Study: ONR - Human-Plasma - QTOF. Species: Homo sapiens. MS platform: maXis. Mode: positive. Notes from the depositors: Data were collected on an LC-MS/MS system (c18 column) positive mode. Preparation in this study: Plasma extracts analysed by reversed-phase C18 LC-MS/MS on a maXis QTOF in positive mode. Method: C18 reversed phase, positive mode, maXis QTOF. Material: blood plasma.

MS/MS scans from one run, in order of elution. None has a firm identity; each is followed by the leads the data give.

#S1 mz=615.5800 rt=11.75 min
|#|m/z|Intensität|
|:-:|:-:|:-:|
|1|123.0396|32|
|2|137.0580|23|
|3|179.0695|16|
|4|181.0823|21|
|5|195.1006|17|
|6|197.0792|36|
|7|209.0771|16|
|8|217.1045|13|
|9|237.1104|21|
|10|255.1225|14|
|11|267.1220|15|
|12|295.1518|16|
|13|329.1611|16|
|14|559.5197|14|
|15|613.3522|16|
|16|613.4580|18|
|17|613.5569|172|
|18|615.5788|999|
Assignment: Composition C38H76N2NaO2+; not identified further. This ion alone may not settle the call.

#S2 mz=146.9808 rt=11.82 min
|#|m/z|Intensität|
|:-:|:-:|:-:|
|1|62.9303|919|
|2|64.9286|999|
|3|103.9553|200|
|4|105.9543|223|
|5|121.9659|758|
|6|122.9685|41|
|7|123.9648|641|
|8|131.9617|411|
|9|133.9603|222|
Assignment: Reads as inorganic or metal-containing ion.

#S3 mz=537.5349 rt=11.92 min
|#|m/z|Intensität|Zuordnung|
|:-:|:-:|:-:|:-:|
|1|281.2957|163|C18H37N2+|
|2|282.2800|999|C18H36NO+|
|3|283.2828|200||
|4|284.2863|23||
|5|299.3057|218|C18H39N2O+|
|6|300.3091|41||
|7|537.5351|29|C34H69N2O2+ (precursor)|
Assignment: [M+H]+ of C34H68N2O2; a weak lead is N-[2-(hexadecanoylamino)ethyl]hexadecanamide, CCCCCCCCCCCCCCCC(=O)NCCNC(=O)CCCCCCCCCCCCCCC or something close to it. Likely class: Fatty Acyls.
Possible structures for C34H68N2O2 [M+H]+ (probability): N-[2-(hexadecanoylamino)ethyl]hexadecanamide, CCCCCCCCCCCCCCCC(=O)NCCNC(=O)CCCCCCCCCCCCCCC, p=0.68; something else, p=0.32

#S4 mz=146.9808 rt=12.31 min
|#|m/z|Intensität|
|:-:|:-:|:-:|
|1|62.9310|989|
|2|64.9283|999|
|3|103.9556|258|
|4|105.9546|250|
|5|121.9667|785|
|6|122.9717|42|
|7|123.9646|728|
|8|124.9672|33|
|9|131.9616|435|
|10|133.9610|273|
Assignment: Reads as inorganic or metal-containing ion.

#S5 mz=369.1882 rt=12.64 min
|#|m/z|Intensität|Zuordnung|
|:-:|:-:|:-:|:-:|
|1|121.0619|248|C6H10NaO+|
|2|123.0422|999|C5H8NaO2+|
|3|137.0576|299|C6H10NaO2+|
|4|165.0905|219|C10H13O2+|
|5|179.0664|538||
|6|181.0788|248||
|7|193.0836|259|C9H14NaO3+|
|8|197.0765|233||
|9|209.0768|415||
|10|221.1158|421|C11H18NaO3+|
|11|223.0960|578||
|12|233.0387|282||
|13|237.1105|635|C11H18NaO4+|
|14|239.0914|350||
|15|281.1338|248||
|16|293.1323|239||
|17|295.1542|561|C16H23O5+ (CH7NaO2 lost)|
|18|367.1797|273||
Assignment: Likely formula C17H30O7 ([M+Na]+, ion C17H30NaO7+). This scan alone may not settle the call.

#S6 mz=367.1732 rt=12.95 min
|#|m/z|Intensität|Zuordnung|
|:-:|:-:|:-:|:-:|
|1|123.0423|521|C5H8NaO2+|
|2|156.9887|294||
|3|177.0891|331|C9H14NaO2+|
|4|179.0725|256||
|5|183.0628|539|C7H12NaO4+|
|6|193.0840|423|C9H14NaO3+|
|7|197.1174|230|C11H17O3+|
|8|209.0804|239|C11H13O4+|
|9|223.0951|484|C10H16NaO4+|
|10|235.1281|472||
|11|237.1121|999|C13H17O4+|
|12|249.1118|271|C14H17O4+|
|13|295.1547|236|C16H23O5+ (CH5NaO2 lost)|
|14|299.1498|219|C15H23O6+ (C2H5NaO lost)|
|15|337.1367|219||
|16|365.1554|305||
|17|365.1974|688||
|18|367.1721|374|C17H28NaO7+ (precursor)|
Assignment: Tentative composition C17H28NaO7+. This scan alone may not settle the call.

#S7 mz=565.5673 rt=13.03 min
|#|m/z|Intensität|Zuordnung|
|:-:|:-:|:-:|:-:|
|1|123.0445|27||
|2|209.0774|27||
|3|251.0876|21||
|4|281.2967|154|C18H37N2+|
|5|282.2809|999|C18H36NO+|
|6|283.2831|192||
|7|299.3058|181|C18H39N2O+|
|8|300.3109|50||
|9|309.3273|181|C20H41N2+|
|10|310.3116|919|C20H40NO+|
|11|311.3144|229||
|12|312.3161|28||
|13|327.3374|267|C20H43N2O+|
|14|328.3408|42||
|15|563.3699|33||
|16|565.5680|80|C36H73N2O2+ (precursor)|
Assignment: [M+H]+ of C36H72N2O2; a weak lead is N-[2-(hexadecanoylamino)ethyl]octadecanamide, CCCCCCCCCCCCCCCCCC(=O)NCCNC(=O)CCCCCCCCCCCCCCC or something close to it. Likely class: Fatty Acyls.
Possible structures for C36H72N2O2 [M+H]+ (probability): N-[2-(hexadecanoylamino)ethyl]octadecanamide, CCCCCCCCCCCCCCCCCC(=O)NCCNC(=O)CCCCCCCCCCCCCCC, p=0.58; something else, p=0.42

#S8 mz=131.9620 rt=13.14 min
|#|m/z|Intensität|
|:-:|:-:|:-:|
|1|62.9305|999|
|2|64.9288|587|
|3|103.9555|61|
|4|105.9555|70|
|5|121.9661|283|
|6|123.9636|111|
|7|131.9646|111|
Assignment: Reads as inorganic or metal-containing ion.

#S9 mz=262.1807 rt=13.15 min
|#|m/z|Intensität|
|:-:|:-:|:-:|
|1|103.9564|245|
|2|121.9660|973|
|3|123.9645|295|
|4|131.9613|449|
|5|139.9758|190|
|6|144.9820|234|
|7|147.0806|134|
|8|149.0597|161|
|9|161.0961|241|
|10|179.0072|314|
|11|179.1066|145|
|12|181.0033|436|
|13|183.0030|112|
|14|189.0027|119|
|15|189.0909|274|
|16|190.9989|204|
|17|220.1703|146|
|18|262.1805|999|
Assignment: Composition C16H24NO2+; not identified further. This scan alone may not settle the call. Much of the strong signal is not assigned to this ion.

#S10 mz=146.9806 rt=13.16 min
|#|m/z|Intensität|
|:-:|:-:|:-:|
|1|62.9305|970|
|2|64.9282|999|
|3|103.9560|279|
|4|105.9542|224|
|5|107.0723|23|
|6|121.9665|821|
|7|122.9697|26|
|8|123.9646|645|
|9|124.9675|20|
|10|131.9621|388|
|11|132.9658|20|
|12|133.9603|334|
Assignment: Reads as inorganic or metal-containing ion.

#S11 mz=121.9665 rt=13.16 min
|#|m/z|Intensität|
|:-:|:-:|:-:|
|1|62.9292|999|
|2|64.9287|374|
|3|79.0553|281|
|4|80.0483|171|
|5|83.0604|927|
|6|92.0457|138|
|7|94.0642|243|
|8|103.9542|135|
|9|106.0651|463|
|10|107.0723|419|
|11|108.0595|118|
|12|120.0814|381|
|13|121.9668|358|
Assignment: Reads as inorganic or metal-containing ion.

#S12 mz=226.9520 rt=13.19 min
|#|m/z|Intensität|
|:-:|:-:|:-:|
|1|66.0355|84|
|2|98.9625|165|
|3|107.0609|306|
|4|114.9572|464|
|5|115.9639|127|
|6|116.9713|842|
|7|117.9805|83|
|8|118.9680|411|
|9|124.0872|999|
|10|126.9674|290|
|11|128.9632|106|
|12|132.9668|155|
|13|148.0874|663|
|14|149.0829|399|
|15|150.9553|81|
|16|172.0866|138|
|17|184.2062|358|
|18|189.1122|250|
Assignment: Reads as inorganic or metal-containing ion.

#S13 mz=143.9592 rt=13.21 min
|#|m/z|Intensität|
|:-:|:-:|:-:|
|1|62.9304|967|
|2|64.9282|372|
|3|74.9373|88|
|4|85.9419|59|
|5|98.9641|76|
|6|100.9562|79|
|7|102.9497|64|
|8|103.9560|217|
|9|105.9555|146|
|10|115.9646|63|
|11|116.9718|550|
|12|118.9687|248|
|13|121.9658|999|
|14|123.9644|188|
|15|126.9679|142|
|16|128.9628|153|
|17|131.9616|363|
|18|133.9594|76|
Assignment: Reads as inorganic or metal-containing ion.

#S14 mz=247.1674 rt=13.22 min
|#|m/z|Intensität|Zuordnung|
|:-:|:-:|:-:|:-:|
|1|107.0604|114|C6H7N2+|
|2|117.9649|21||
|3|124.0875|999|C6H10N3+|
|4|125.0907|81||
|5|148.0873|294|C8H10N3+ (C4H9N3 lost)|
|6|149.0918|34||
|7|165.1125|53||
|8|189.1144|38||
Assignment: Tentative composition C12H19N6+.

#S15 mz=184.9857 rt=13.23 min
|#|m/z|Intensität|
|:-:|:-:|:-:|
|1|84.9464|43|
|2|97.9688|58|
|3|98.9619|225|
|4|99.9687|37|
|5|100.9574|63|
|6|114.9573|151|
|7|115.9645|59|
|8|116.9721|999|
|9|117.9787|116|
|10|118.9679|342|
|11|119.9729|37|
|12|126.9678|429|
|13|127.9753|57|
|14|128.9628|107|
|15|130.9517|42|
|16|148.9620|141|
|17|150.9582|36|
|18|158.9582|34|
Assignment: Reads as inorganic or metal-containing ion.

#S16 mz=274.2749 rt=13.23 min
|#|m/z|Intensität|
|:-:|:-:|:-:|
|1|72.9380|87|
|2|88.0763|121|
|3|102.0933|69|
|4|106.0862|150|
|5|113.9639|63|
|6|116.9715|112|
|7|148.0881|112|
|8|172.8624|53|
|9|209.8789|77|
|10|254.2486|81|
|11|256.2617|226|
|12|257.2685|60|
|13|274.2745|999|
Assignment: Composition C16H36NO2+; not identified further.

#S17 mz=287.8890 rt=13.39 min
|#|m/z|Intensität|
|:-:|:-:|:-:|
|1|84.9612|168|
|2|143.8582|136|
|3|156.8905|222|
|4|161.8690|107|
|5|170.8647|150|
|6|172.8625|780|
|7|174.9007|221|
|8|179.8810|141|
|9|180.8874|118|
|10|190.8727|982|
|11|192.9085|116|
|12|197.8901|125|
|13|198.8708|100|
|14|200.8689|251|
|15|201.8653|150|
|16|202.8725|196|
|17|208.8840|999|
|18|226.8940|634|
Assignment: Reads as inorganic or metal-containing ion.

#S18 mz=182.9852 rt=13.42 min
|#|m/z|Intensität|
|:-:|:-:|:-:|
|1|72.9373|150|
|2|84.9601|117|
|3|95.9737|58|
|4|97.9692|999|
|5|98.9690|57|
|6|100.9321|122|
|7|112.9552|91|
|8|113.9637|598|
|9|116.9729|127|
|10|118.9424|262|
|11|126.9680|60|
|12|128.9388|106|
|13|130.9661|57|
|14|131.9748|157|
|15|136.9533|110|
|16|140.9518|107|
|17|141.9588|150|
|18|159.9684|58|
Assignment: Reads as inorganic or metal-containing ion.

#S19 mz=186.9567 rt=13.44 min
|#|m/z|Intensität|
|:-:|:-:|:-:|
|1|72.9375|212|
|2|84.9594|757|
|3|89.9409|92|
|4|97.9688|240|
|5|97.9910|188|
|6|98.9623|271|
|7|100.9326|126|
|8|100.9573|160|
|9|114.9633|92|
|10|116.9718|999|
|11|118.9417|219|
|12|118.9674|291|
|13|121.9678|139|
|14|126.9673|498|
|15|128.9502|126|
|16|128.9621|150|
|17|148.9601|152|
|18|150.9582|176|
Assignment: Reads as inorganic or metal-containing ion.
